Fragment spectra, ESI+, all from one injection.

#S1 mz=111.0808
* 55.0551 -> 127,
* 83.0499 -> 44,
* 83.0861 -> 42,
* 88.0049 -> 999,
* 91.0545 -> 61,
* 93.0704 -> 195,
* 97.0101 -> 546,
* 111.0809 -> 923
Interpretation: Ion C7H11O+, likely [M+H]+ of C7H10O; structure open. Some main peaks are unassigned, so the spectrum may be mixed. Eluted at 8.2 min.

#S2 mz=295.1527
* 69.0707 -> 141 C5H9+,
* 81.0706 -> 163 C6H9+,
* 83.0862 -> 172 C6H11+,
* 95.0859 -> 309 C7H11+,
* 99.0446 -> 195 C5H7O2+,
* 107.0860 -> 206 C8H11+,
* 109.1016 -> 354 C8H13+,
* 121.1016 -> 249 C9H13+,
* 123.0421 -> 404 C5H8NaO2+,
* 123.0806 -> 359,
* 123.1173 -> 186 C9H15+,
* 137.0965 -> 209 C9H13O+,
* 149.1326 -> 231 C11H17+,
* 179.1056 -> 146 C9H16NaO2+,
* 181.0839 -> 266 C8H14NaO3+,
* 207.0994 -> 381 C10H16NaO3+ (C4H8O2 lost),
* 237.1105 -> 209 C11H18NaO4+ (C3H6O lost),
* 295.1516 -> 999 precursor
Interpretation: Tentative composition C14H24NaO5+. Another ion of the same compound would help confirm this. (p = 0.59). Eluted at 8.2 min.

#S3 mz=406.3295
* 85.9218 -> 40,
* 95.0861 -> 41 C7H11+,
* 97.0653 -> 104 C6H9O+,
* 99.0444 -> 57 C5H7O2+,
* 115.0757 -> 56 C6H11O2+,
* 137.0956 -> 46 C9H13O+,
* 141.0907 -> 37 C8H13O2+,
* 176.7899 -> 37,
* 338.9510 -> 40,
* 360.3239 -> 894 C22H43NNaO+ (CH2O2 lost),
* 406.3295 -> 999 precursor
Interpretation: Tentative composition C23H45NNaO3+. (p = 0.74). Eluted at 8.3 min.
Possible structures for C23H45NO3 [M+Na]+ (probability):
11-(dodecanoylamino)undecanoic acid, CCCCCCCCCCCC(=O)NCCCCCCCCCCC(=O)O 0.04
Serinolamide A, CCCCCCCCCCCCCC=CCCC(=O)N(C)C(CO)COC 0.03
CCCCCCCCCCN(CCCCCCCC)C(=O)C(C)OC(C)=O (in silico) 0.03
none of these 0.90

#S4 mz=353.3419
* 55.0551 -> 167 C4H7+,
* 57.0708 -> 177 C4H9+,
* 60.0451 -> 164,
* 69.0706 -> 979 C5H9+,
* 71.0865 -> 192 C5H11+,
* 81.0705 -> 276 C6H9+,
* 83.0862 -> 531 C6H11+,
* 95.0860 -> 639 C7H11+,
* 97.1017 -> 468 C7H13+,
* 109.1016 -> 999 C8H13+,
* 111.1175 -> 461 C8H15+,
* 121.1016 -> 162 C9H13+,
* 123.1173 -> 742 C9H15+,
* 137.1328 -> 265 C10H17+,
* 149.1328 -> 207 C11H17+,
* 151.1482 -> 317 C11H19+,
* 165.1638 -> 172 C12H21+,
* 353.3416 -> 189 precursor
Interpretation: Ion C23H45O2+, likely [M+H]+ of C23H44O2; structure open. (p = 0.87). Eluted at 8.3 min.

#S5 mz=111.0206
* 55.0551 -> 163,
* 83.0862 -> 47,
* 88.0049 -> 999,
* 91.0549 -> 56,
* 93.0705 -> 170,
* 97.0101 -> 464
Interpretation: No confident match or formula. Eluted at 8.3 min.

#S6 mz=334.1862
* 55.0551 -> 152 C4H7+,
* 57.0343 -> 148 C3H5O+,
* 59.0500 -> 187 C3H7O+,
* 69.0706 -> 262 C5H9+,
* 81.0707 -> 115 C6H9+,
* 95.0861 -> 222 C7H11+,
* 97.0653 -> 999 C6H9O+,
* 99.0445 -> 269 C5H7O2+,
* 101.0603 -> 397 C5H9O2+,
* 109.0652 -> 232 C7H9O+,
* 111.0446 -> 154 C6H7O2+,
* 111.0807 -> 183 C7H11O+,
* 113.0599 -> 563 C6H9O2+,
* 115.0758 -> 364 C6H11O2+,
* 123.0805 -> 177,
* 131.0702 -> 136 C6H11O3+,
* 149.0599 -> 116 C9H9O2+,
* 169.0864 -> 222 C9H13O3+
Interpretation: Ion C15H28NO7+, likely [M+NH4]+ of C15H24O7; structure open. (p = 0.89). Eluted at 8.3 min.
Possible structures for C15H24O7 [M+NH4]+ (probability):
CC1(C)OCC(C2OC(C)(C)OC2C2OC(C)(C)OC2=O)O1 0.11
none of these 0.89

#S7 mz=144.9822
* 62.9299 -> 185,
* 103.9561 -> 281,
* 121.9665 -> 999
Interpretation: Likely inorganic or metal-containing ion. (p = 0.80). Eluted at 8.3 min.

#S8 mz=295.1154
* 69.0707 -> 56 C5H9+,
* 83.0862 -> 67 C6H11+,
* 95.0863 -> 95 C7H11+,
* 97.0654 -> 110 C6H9O+,
* 99.0446 -> 60 C5H7O2+,
* 107.0860 -> 55 C8H11+,
* 109.1017 -> 141 C8H13+,
* 121.1014 -> 74 C9H13+,
* 123.0420 -> 192 C5H8NaO2+,
* 123.0807 -> 124,
* 123.1171 -> 54 C9H15+,
* 137.0962 -> 56 C9H13O+,
* 149.0962 -> 48 C10H13O+,
* 149.1328 -> 91 C11H17+,
* 181.0836 -> 120 C8H14NaO3+,
* 207.0993 -> 96 C10H16NaO3+ (C3H4O3 lost),
* 237.1103 -> 74 C11H18NaO4+ (C2H2O2 lost),
* 295.1155 -> 999 precursor
Interpretation: Tentative composition C13H20NaO6+. (p = 0.76). Eluted at 8.3 min.

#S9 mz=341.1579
* 60.0454 -> 177,
* 95.0864 -> 156 C7H11+,
* 97.0656 -> 237 C6H9O+,
* 109.0656 -> 66 C7H9O+,
* 109.1016 -> 128 C8H13+,
* 113.0605 -> 133 C6H9O2+,
* 121.0630 -> 95 C6H10NaO+,
* 123.0419 -> 319 C5H8NaO2+,
* 123.0806 -> 121,
* 137.0580 -> 176 C6H10NaO2+,
* 137.0960 -> 92 C9H13O+,
* 138.0662 -> 73,
* 181.0845 -> 213 C8H14NaO3+,
* 183.0625 -> 423 C7H12NaO4+,
* 193.0838 -> 98 C9H14NaO3+,
* 209.0786 -> 637 C9H14NaO4+,
* 211.0958 -> 105,
* 341.1578 -> 999 precursor
Interpretation: Ion C15H26NaO7+, likely [M+Na]+ of C15H26O7; structure open. (p = 0.79). Eluted at 8.5 min.

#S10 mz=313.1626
* 60.0453 -> 752,
* 61.0486 -> 114,
* 95.0862 -> 85 C7H11+,
* 97.0654 -> 85 C6H9O+,
* 99.0446 -> 70 C5H7O2+,
* 109.0654 -> 106 C7H9O+,
* 109.1017 -> 89 C8H13+,
* 113.0600 -> 79 C6H9O2+,
* 121.1016 -> 105 C9H13+,
* 123.0420 -> 233 C5H8NaO2+,
* 123.0806 -> 81,
* 123.1173 -> 60 C9H15+,
* 137.0579 -> 139 C6H10NaO2+,
* 181.0834 -> 551 C8H14NaO3+,
* 183.0629 -> 245 C7H12NaO4+,
* 195.0994 -> 90 C9H16NaO3+,
* 197.0790 -> 64 C8H14NaO4+,
* 313.1613 -> 999 precursor
Interpretation: Tentative composition C14H26NaO6+. This spectrum alone may not be enough to confirm it. (p = 0.64). Eluted at 8.5 min.

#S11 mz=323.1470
* 69.0705 -> 123 C5H9+,
* 83.0864 -> 108 C6H11+,
* 95.0863 -> 141 C7H11+,
* 97.0649 -> 111 C6H9O+,
* 109.0655 -> 116 C7H9O+,
* 109.1015 -> 205 C8H13+,
* 113.0603 -> 108 C6H9O2+,
* 121.1010 -> 102 C9H13+,
* 123.0419 -> 202 C5H8NaO2+,
* 123.0807 -> 222,
* 123.1170 -> 102 C9H15+,
* 133.1005 -> 74 C10H13+,
* 137.0584 -> 73 C6H10NaO2+,
* 137.0960 -> 78 C9H13O+,
* 179.1072 -> 94 C11H15O2+,
* 193.0834 -> 117 C9H14NaO3+,
* 209.0791 -> 274 C9H14NaO4+,
* 323.1465 -> 999 precursor
Interpretation: Ion C15H24NaO6+, likely [M+Na]+ of C15H24O6; structure open. (p = 0.86). Eluted at 8.6 min.

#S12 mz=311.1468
* 69.0707 -> 292 C5H9+,
* 81.0706 -> 174 C6H9+,
* 83.0860 -> 170 C6H11+,
* 95.0861 -> 308 C7H11+,
* 97.0654 -> 265 C6H9O+,
* 109.1016 -> 490 C8H13+,
* 111.0808 -> 159 C7H11O+,
* 113.0602 -> 335 C6H9O2+,
* 121.0627 -> 172 C6H10NaO+,
* 121.1014 -> 178 C9H13+,
* 123.0420 -> 823 C5H8NaO2+,
* 123.0806 -> 350,
* 123.1171 -> 162 C9H15+,
* 137.0578 -> 263 C6H10NaO2+,
* 151.1480 -> 169 C11H19+,
* 181.0835 -> 416 C8H14NaO3+,
* 237.1098 -> 242 C11H18NaO4+ (C3H6O2 lost),
* 311.1469 -> 999 precursor
Interpretation: Tentative composition C14H24NaO6+. (p = 0.71). Eluted at 8.6 min.

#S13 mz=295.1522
* 69.0709 -> 173 C5H9+,
* 81.0706 -> 129 C6H9+,
* 95.0864 -> 223 C7H11+,
* 97.0655 -> 176 C6H9O+,
* 99.0450 -> 183 C5H7O2+,
* 107.0862 -> 115 C8H11+,
* 109.1017 -> 446 C8H13+,
* 113.0605 -> 136 C6H9O2+,
* 121.1021 -> 179 C9H13+,
* 123.0420 -> 459 C5H8NaO2+,
* 123.0811 -> 303,
* 123.1172 -> 132 C9H15+,
* 137.0965 -> 144 C9H13O+,
* 149.1332 -> 230 C11H17+,
* 151.1503 -> 112,
* 181.0847 -> 259 C8H14NaO3+,
* 207.1000 -> 325 C10H16NaO3+ (C4H8O2 lost),
* 295.1523 -> 999 precursor
Interpretation: Tentative composition C14H24NaO5+. Another ion of the same compound would help confirm this. (p = 0.66). Eluted at 8.6 min.

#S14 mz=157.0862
* 57.0343 -> 117 C3H5O+,
* 59.0500 -> 73 C3H7O+ (C5H6O2 lost),
* 61.0292 -> 77 C2H5O2+ (C6H8O lost),
* 69.0706 -> 129 C5H9+ (C3H4O3 lost),
* 73.0656 -> 250 C4H9O+ (C4H4O2 lost),
* 74.9383 -> 210,
* 75.0447 -> 90 C3H7O2+ (C5H6O lost),
* 85.0291 -> 145 C4H5O2+ (C4H8O lost),
* 92.9486 -> 94,
* 97.0653 -> 536 C6H9O+ (C2H4O2 lost),
* 99.0446 -> 660 C5H7O2+ (C3H6O lost),
* 99.0811 -> 109 C6H11O+ (C2H2O2 lost),
* 111.0809 -> 143 C7H11O+ (CH2O2 lost),
* 115.0757 -> 162 C6H11O2+ (C2H2O lost),
* 115.9644 -> 999,
* 125.0600 -> 173 C7H9O2+ (CH4O lost),
* 133.9747 -> 199,
* 157.0856 -> 112 precursor
Interpretation: Ion formula C8H13O3+; adduct and structure open. (p = 0.99). Eluted at 8.7 min.
Possible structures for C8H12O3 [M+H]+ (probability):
4-hydroxy-6-methoxyhepta-3,5-dien-2-one, COC(C)=CC(O)=CC(C)=O 0.30
none of these 0.70

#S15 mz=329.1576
* 83.0868 -> 55,
* 91.8873 -> 52,
* 95.0473 -> 60 C4H8NaO+,
* 97.0650 -> 65 C6H9O+,
* 99.0444 -> 62 C5H7O2+,
* 123.0420 -> 221 C5H8NaO2+,
* 123.0807 -> 97,
* 125.0217 -> 68 C4H6NaO3+,
* 137.0574 -> 236 C6H10NaO2+,
* 138.0647 -> 82,
* 165.0527 -> 79 C7H10NaO3+,
* 181.0836 -> 175 C8H14NaO3+,
* 183.0633 -> 238 C7H12NaO4+,
* 197.0788 -> 217 C8H14NaO4+,
* 255.1204 -> 410 C11H20NaO5+ (C3H6O2 lost),
* 324.0754 -> 61,
* 329.1575 -> 999 precursor
Interpretation: Ion C14H26NaO7+, likely [M+Na]+ of C14H26O7; structure open. (p = 0.82). Eluted at 8.7 min.

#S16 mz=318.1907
* 59.0500 -> 67 C3H7O+,
* 69.0707 -> 101 C5H9+,
* 79.0549 -> 60 C6H7+,
* 95.0862 -> 141 C7H11+,
* 97.0653 -> 677 C6H9O+,
* 99.0446 -> 999 C5H7O2+,
* 101.0602 -> 315 C5H9O2+,
* 109.0653 -> 93 C7H9O+,
* 109.1021 -> 58 C8H13+,
* 111.0806 -> 78 C7H11O+,
* 113.0601 -> 242 C6H9O2+,
* 115.0758 -> 220 C6H11O2+,
* 123.0808 -> 171,
* 137.0957 -> 124 C9H13O+,
* 141.0909 -> 57 C8H13O2+,
* 157.0861 -> 194 C8H13O3+,
* 158.8570 -> 58,
* 165.0904 -> 80 C10H13O2+
Interpretation: Ion C15H28NO6+, likely [M+NH4]+ of C15H24O6; structure open. (p = 0.89). Eluted at 8.7 min.

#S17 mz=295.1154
* 83.0863 -> 42 C6H11+,
* 95.0865 -> 72 C7H11+,
* 97.0653 -> 40 C6H9O+,
* 99.0449 -> 64 C5H7O2+,
* 109.1015 -> 116 C8H13+,
* 119.0859 -> 43 C9H11+,
* 121.1022 -> 39 C9H13+,
* 123.0420 -> 165 C5H8NaO2+,
* 123.0809 -> 118,
* 123.1175 -> 60 C9H15+,
* 137.0582 -> 46 C6H10NaO2+,
* 137.0968 -> 72 C9H13O+,
* 149.1328 -> 71 C11H17+,
* 159.1171 -> 54 C12H15+,
* 181.0840 -> 82 C8H14NaO3+,
* 207.0985 -> 114,
* 237.1107 -> 66 C11H18NaO4+ (C2H2O2 lost),
* 295.1161 -> 999 precursor
Interpretation: Tentative composition C13H20NaO6+. (p = 0.76). Eluted at 8.7 min.

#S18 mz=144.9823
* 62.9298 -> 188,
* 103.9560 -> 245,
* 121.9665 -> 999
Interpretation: Likely inorganic or metal-containing ion. (p = 0.80). Eluted at 8.8 min.

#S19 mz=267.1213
* 69.0707 -> 96 C5H9+,
* 83.0862 -> 124 C6H11+,
* 95.0860 -> 115 C7H11+,
* 97.0656 -> 90 C6H9O+,
* 109.0650 -> 272 C7H9O+,
* 109.1016 -> 231 C8H13+,
* 111.0443 -> 98 C6H7O2+,
* 113.0606 -> 94 C6H9O2+,
* 119.0858 -> 81 C9H11+,
* 121.1012 -> 193 C9H13+,
* 123.0807 -> 546,
* 123.1172 -> 86 C9H15+,
* 163.1118 -> 130 C11H15O+,
* 169.0858 -> 205 C9H13O3+ (C3H7NaO2 lost),
* 193.0851 -> 81,
* 209.0785 -> 223 C9H14NaO4+ (C3H6O lost),
* 209.1171 -> 177 C12H17O3+ (H3NaO2 lost),
* 267.1205 -> 999 precursor
Interpretation: Ion C12H20NaO5+, likely [M+Na]+ of C12H20O5; structure open. (p = 0.79). Eluted at 8.8 min.

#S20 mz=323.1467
* 69.0707 -> 68 C5H9+,
* 81.0709 -> 58 C6H9+,
* 95.0862 -> 100 C7H11+,
* 97.0658 -> 79 C6H9O+,
* 101.0604 -> 74 C5H9O2+,
* 109.1018 -> 152 C8H13+,
* 111.0448 -> 61 C6H7O2+,
* 121.0642 -> 68 C8H9O+,
* 123.0425 -> 182 C5H8NaO2+,
* 123.0813 -> 164,
* 151.1120 -> 61 C10H15O+,
* 202.1997 -> 64,
* 209.0791 -> 216 C9H14NaO4+,
* 221.1545 -> 68 C14H21O2+,
* 235.1313 -> 60 C12H20NaO3+ (C3H4O3 lost),
* 305.2107 -> 71,
* 323.1476 -> 999 precursor
Interpretation: Tentative composition C15H24NaO6+. (p = 0.79). Eluted at 8.9 min.

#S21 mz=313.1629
* 60.0453 -> 357,
* 81.0705 -> 79 C6H9+,
* 95.0471 -> 68 C4H8NaO+,
* 95.0860 -> 89 C7H11+,
* 97.0652 -> 93 C6H9O+,
* 109.1016 -> 116 C8H13+,
* 111.0444 -> 64 C6H7O2+,
* 113.0600 -> 72 C6H9O2+,
* 123.0419 -> 371 C5H8NaO2+,
* 123.0806 -> 115,
* 137.0572 -> 79 C6H10NaO2+,
* 138.0653 -> 98,
* 181.0836 -> 799 C8H14NaO3+,
* 183.0628 -> 282 C7H12NaO4+,
* 195.0995 -> 63 C9H16NaO3+,
* 197.0782 -> 61 C8H14NaO4+,
* 255.1199 -> 111,
* 313.1620 -> 999 precursor
Interpretation: Ion C14H26NaO6+, likely [M+Na]+ of C14H26O6; structure open. (p = 0.76). Eluted at 8.9 min.

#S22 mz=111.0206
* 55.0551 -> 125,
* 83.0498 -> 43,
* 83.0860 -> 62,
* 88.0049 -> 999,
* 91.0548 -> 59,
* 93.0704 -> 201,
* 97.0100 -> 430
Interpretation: No confident match or formula. Eluted at 9.0 min.

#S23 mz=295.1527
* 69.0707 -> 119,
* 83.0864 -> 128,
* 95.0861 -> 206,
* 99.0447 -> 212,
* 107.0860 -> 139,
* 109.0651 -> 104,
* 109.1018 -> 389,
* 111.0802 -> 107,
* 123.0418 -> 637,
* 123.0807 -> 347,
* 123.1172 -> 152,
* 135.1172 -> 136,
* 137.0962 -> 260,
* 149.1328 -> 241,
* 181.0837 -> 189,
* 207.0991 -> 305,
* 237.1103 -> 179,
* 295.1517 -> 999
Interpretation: Small ions: 149.1328 C11H17+, 137.0962 C9H13O+, 135.1172 C10H15+, 123.1172 C9H15+, 111.0802 C7H11O+, 109.1018 C8H13+, 109.0651 C7H9O+, 107.0860 C8H11+, 99.0447 C5H7O2+, 95.0861 C7H11+. Eluted at 9.0 min.

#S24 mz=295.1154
* 69.0707 -> 79 C5H9+,
* 91.8881 -> 60,
* 95.0859 -> 167 C7H11+,
* 97.0652 -> 77 C6H9O+,
* 99.0448 -> 117 C5H7O2+,
* 109.1019 -> 108 C8H13+,
* 113.0604 -> 67 C6H9O2+,
* 121.1016 -> 108 C9H13+,
* 123.0419 -> 246 C5H8NaO2+,
* 123.0809 -> 155,
* 123.1171 -> 63 C9H15+,
* 137.0583 -> 98 C6H10NaO2+,
* 137.0963 -> 126 C9H13O+,
* 149.1327 -> 142 C11H17+,
* 181.0833 -> 106 C8H14NaO3+,
* 207.0992 -> 139 C10H16NaO3+ (C3H4O3 lost),
* 237.1114 -> 62,
* 295.1154 -> 999 precursor
Interpretation: Tentative composition C13H20NaO6+. (p = 0.76). Eluted at 9.1 min.

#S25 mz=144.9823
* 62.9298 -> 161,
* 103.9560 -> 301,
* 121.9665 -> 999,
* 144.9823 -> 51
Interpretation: Likely inorganic or metal-containing ion. (p = 0.80). Eluted at 9.1 min.

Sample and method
Acquired on: Q Exactive
Sample: run type: blank; method: C18 RP-UHPLC, positive LC-MS/MS, Q Exactive
Title: SEED - Hyperbaric Follow-Up Nov 2020
